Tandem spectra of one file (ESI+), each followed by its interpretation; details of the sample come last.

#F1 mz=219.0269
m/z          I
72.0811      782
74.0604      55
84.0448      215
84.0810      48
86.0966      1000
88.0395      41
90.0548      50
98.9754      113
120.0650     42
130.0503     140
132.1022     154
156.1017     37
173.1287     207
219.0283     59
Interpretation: Small ions: 130.0503 C5H8NO3+, 84.0448 C4H6NO+, 74.0604 C3H8NO+. Possible markers: 84.0448 (glutamate or glutamine fragment). Formula: undetermined. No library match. RT = 1.3 min

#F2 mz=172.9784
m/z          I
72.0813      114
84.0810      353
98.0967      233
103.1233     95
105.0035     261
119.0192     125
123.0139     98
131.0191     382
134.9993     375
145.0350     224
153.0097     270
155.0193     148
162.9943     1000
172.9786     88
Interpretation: Formula: undetermined. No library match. RT = 0.9 min

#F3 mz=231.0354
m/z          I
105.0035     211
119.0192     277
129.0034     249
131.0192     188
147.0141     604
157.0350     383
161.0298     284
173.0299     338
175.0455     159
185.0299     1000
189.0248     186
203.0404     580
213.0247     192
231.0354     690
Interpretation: Neutral losses: H2O to 213.0247, CO to 203.0404, CH2O2 to 185.0299, C2H2O3 to 157.0350. Formula: undetermined. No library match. RT = 0.8 min

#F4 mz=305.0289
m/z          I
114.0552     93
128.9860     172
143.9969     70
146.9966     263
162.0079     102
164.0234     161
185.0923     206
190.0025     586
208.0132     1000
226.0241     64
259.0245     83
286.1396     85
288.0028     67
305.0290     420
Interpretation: Likely metal adduct ion. Confidence 0.67. RT = 1.5 min

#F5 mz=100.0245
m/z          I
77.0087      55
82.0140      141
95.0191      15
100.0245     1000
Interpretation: Reads as magnesium adduct ion (MgC2H6NO2+). Confidence 0.55. RT = 0.8 min

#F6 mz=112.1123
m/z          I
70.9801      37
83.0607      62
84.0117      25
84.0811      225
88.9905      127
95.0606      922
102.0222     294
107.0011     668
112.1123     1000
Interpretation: The ion is C7H14N+. This scan alone may not settle the call. Some main peaks are unassigned, so the spectrum may be mixed. RT = 0.9 min

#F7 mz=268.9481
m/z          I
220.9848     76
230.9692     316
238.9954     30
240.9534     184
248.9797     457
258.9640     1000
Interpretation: Likely inorganic or metal-containing ion. Confidence 0.80. RT = 0.9 min

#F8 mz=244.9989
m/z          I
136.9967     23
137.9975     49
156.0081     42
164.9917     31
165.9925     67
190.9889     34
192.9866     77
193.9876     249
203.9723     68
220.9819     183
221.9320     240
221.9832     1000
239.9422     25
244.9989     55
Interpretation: Likely inorganic or metal-containing ion. Confidence 0.80. RT = 0.9 min

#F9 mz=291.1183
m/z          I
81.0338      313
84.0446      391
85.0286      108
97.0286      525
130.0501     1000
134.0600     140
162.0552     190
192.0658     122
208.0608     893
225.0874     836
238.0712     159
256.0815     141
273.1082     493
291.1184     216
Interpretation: Ion C11H19N2O7+, likely [M+H]+ of C11H18N2O7; structure open. Confidence 0.75. RT = 1.1 min.
Structure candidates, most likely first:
Chrysopine, NC(=O)CCC1NCC2(OCC(O)C(O)C2O)OC1=O as [M+H]+ (25%)
NC(=O)CCC(NCC(=O)C(O)C(O)C(O)CO)C(=O)O as [M+H-H2O]+ (21%)
other (54%)
Assigned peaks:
81.0338 = C5H5O+
84.0446 = C4H6NO+
85.0286 = C4H5O2+
97.0286 = C5H5O2+
130.0501 = C5H8NO3+
134.0600 = C8H8NO+
162.0552 = C9H8NO2+
192.0658 = C10H10NO3+ loss of CH9NO4
208.0608 = C10H10NO4+ loss of CH9NO3
225.0874 = C10H13N2O4+ loss of CH6O3
238.0712 = C11H12NO5+ loss of 2 H2O + NH3
256.0815 = C11H14NO6+ loss of H2O + NH3
273.1082 = C11H17N2O6+ loss of H2O
291.1184 = precursor

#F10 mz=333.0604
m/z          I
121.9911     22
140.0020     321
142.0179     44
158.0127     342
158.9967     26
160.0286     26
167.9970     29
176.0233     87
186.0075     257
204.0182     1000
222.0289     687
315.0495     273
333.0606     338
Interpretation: Likely metal adduct ion. Confidence 0.72. RT = 1.4 min

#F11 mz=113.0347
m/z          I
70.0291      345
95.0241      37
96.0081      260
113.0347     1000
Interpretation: Likely Uracil, O=c1cc[nH]c(=O)[nH]1 (C4H4N2O2, [M+H]+). Class: Diazines. Confidence 0.80. RT = 1.3 min.
Structure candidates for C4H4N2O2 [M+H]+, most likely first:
Uracil, O=c1cc[nH]c(=O)[nH]1 (80%)
other (20%)
Assigned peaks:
70.0291 = C3H4NO+ loss of HNCO
95.0241 = C4H3N2O+ loss of H2O
96.0081 = C4H2NO2+ loss of NH3
113.0347 = precursor

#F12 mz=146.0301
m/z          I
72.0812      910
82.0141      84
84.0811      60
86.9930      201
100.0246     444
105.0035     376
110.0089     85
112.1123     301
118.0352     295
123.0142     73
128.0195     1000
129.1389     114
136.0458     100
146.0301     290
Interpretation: Reads as magnesium adduct ion (MgC3H8NO4+). Confidence 0.55. RT = 0.8 min

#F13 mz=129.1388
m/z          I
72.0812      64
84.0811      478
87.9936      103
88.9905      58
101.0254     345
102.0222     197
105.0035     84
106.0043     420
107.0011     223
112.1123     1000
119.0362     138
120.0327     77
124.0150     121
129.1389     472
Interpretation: Ion C7H17N2+, likely [M+H]+ of C7H16N2; structure open. RT = 0.9 min

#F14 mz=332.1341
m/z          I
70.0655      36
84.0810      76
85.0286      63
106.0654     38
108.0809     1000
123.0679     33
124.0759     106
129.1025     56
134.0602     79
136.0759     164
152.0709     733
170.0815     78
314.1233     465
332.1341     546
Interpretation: Tentatively Pyridoxine + O-Hex, Cc1ncc(COC2OC(CO)C(O)C(O)C2O)c(CO)c1O or a related isomer (C14H21NO8, [M+H]+). Confidence 0.68. RT = 1.7 min.
Structure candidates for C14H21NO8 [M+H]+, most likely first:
Pyridoxine + O-Hex, Cc1ncc(COC2OC(CO)C(O)C(O)C2O)c(CO)c1O (24%)
Cc1ncc(COCC2OC(O)C(O)C(O)C2O)c(CO)c1O (6%)
Cc1ncc(COC2(CO)OC(CO)C(O)C2O)c(CO)c1O (4%)
other (66%)
Assigned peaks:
84.0810 = C5H10N+
85.0286 = C4H5O2+
108.0809 = C7H10N+
124.0759 = C7H10NO+
134.0602 = C8H8NO+
136.0759 = C8H10NO+
152.0709 = C8H10NO2+
170.0815 = C8H12NO3+
314.1233 = C14H20NO7+ loss of H2O
332.1341 = precursor

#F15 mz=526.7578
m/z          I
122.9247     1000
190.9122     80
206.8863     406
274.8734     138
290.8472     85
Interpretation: Likely inorganic or metal-containing ion. Confidence 0.80. RT = 1.0 min

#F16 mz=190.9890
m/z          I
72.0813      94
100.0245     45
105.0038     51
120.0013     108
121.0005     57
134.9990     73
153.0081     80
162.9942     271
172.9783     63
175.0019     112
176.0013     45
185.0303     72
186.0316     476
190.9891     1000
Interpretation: Neutral losses: H2O to 172.9783, CO to 162.9942. Formula: undetermined. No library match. RT = 0.8 min

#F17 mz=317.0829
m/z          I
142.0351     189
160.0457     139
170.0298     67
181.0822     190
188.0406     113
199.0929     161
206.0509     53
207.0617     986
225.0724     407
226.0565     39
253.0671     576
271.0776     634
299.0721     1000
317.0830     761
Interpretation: Neutral losses: H2O to 299.0721, CH2O2 to 271.0776, CH2O2 + H2O to 253.0671, C5H7NO3 to 188.0406. Formula: undetermined. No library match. RT = 1.4 min

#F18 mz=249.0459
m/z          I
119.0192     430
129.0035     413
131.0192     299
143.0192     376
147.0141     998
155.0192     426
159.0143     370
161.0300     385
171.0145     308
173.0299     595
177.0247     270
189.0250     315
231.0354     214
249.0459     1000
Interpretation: Neutral losses: H2O to 231.0354, C2H4O2 to 189.0250. Formula: undetermined. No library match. RT = 0.9 min

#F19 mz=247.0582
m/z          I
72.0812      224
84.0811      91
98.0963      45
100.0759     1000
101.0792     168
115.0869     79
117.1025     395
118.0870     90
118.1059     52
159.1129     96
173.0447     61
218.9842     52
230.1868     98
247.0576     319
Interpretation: Small ions: 118.0870 C5H12NO2+, 115.0869 C5H11N2O+, 100.0759 C5H10NO+, 84.0811 C5H10N+, 72.0812 C4H10N+. Formula: undetermined. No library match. RT = 0.9 min

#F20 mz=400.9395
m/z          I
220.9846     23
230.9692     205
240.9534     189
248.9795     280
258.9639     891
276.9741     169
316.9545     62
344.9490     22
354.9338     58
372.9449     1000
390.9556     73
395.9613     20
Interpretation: Likely inorganic or metal-containing ion. Confidence 0.80. RT = 0.8 min

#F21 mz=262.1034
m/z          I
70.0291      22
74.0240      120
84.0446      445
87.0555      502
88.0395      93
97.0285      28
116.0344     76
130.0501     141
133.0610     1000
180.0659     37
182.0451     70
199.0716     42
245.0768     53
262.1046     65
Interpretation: Likely gamma-Glutamylasparagine, NC(=O)CC(NC(=O)CCC(N)C(=O)O)C(=O)O (C9H15N3O6, [M+H]+). Confidence 0.72. RT = 1.5 min.
Structure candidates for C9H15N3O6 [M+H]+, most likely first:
gamma-Glutamylasparagine, NC(=O)CC(NC(=O)CCC(N)C(=O)O)C(=O)O (72%)
glu-asn, NC(=O)CC(NC(=O)C(N)CCC(=O)O)C(=O)O (3%)
other (25%)
Assigned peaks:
74.0240 = C2H4NO2+
84.0446 = C4H6NO+
87.0555 = C3H7N2O+
88.0395 = C3H6NO2+
116.0344 = C4H6NO3+
130.0501 = C5H8NO3+
133.0610 = C4H9N2O3+
182.0451 = C8H8NO4+ loss of CH8N2O2
199.0716 = C8H11N2O4+ loss of CH5NO2
245.0768 = C9H13N2O6+ loss of NH3
262.1046 = precursor

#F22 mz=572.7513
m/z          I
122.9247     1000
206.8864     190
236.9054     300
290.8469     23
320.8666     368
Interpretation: Likely inorganic or metal-containing ion. Confidence 0.80. RT = 0.9 min

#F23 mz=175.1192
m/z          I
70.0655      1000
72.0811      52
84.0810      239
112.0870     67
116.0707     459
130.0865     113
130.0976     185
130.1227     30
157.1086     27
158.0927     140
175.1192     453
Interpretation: Likely Arginine, NC(N)=NCCCC(N)C(=O)O (C6H14N4O2, [M+H]+). Confidence 0.83. RT = 1.0 min.
Structure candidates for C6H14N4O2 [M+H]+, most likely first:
Arginine, NC(N)=NCCCC(N)C(=O)O (83%)
other (17%)
Assigned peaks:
70.0655 = C4H8N+
72.0811 = C4H10N+
84.0810 = C5H10N+ loss of CH5N3O2
112.0870 = C5H10N3+ loss of CH5NO2
116.0707 = C5H10NO2+ loss of CH5N3
130.0976 = C5H12N3O+ loss of CH3NO
158.0927 = C6H12N3O2+ loss of NH3
175.1192 = precursor

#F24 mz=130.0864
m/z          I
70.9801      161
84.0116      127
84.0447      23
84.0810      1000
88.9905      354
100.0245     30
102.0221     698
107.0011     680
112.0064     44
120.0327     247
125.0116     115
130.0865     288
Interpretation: Ion C6H12NO2+, likely [M+H]+ of C6H11NO2; structure open. Some main peaks are unassigned, so the spectrum may be mixed. RT = 0.9 min

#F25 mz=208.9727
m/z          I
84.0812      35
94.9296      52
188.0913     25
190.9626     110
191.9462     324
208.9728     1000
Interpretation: Likely inorganic or metal-containing ion. Confidence 0.80. RT = 1.1 min

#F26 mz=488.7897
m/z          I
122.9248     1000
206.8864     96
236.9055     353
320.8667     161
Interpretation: Likely inorganic or metal-containing ion. Confidence 0.80. RT = 0.9 min

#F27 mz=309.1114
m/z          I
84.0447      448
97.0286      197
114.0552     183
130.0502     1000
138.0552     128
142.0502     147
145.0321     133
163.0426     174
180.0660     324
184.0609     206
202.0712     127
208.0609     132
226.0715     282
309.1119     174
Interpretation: Best ion formula, uncertain: C11H21N2O6S+. Confidence 0.62. RT = 1.8 min.
Structure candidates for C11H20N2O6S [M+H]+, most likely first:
CSCC(O)C(O)C(=O)CNC(CCC(N)=O)C(=O)O (in silico) (12%)
other (88%)
Assigned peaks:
84.0447 = C4H6NO+
97.0286 = C5H5O2+
114.0552 = C5H8NO2+
130.0502 = C5H8NO3+
138.0552 = C7H8NO2+
142.0502 = C6H8NO3+
145.0321 = C6H9O2S+
163.0426 = C6H11O3S+
180.0660 = C9H10NO3+
184.0609 = C8H10NO4+
202.0712 = C8H12NO5+
208.0609 = C10H10NO4+
226.0715 = C10H12NO5+ loss of CH9NOS
309.1119 = precursor

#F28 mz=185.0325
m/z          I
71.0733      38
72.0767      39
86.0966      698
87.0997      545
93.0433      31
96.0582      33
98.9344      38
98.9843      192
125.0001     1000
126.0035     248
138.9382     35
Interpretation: Best ion formula, uncertain: C5H10KN2O3+. This ion alone may not settle the call. RT = 1.1 min

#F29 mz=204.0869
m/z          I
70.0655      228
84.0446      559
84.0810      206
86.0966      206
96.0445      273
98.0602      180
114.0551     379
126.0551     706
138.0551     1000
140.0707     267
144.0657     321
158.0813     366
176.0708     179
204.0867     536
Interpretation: [M+H-H2O]+ of C8H15NO6; probably N-acetylglucosamine, CC(=O)NC1C(O)OC(CO)C(O)C1O or a near isomer. Class: Organooxygen compounds. Confidence 0.72. RT = 1.2 min.
Structure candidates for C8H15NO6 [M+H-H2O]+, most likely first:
N-acetylglucosamine, CC(=O)NC1C(O)OC(CO)C(O)C1O (21%)
N-Acetyl-D-Mannosamine, CC(=O)NC(C=O)C(O)C(O)C(O)CO (5%)
CC(=O)NC1C(O)C(O)OC(CO)C1O (4%)
other (70%)
Assigned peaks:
70.0655 = C4H8N+
84.0446 = C4H6NO+
84.0810 = C5H10N+
86.0966 = C5H12N+
96.0445 = C5H6NO+
98.0602 = C5H8NO+
114.0551 = C5H8NO2+ loss of C3H6O3
126.0551 = C6H8NO2+ loss of C2H6O3
138.0551 = C7H8NO2+ loss of CH6O3
140.0707 = C7H10NO2+ loss of CH2O2 + H2O
144.0657 = C6H10NO3+ loss of C2H4O2
158.0813 = C7H12NO3+ loss of CH2O2
204.0867 = precursor

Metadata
Sample origin: Solanum lycopersicum
Instrument: Q Exactive
This injection: material: Mesocarp; method: Scherzo column, positive ESI, Q Exactive; extract: methanol-water (1:1)
Dataset: Tomato Endophyte Positive Mode
Tags: Tomato, Endophyte
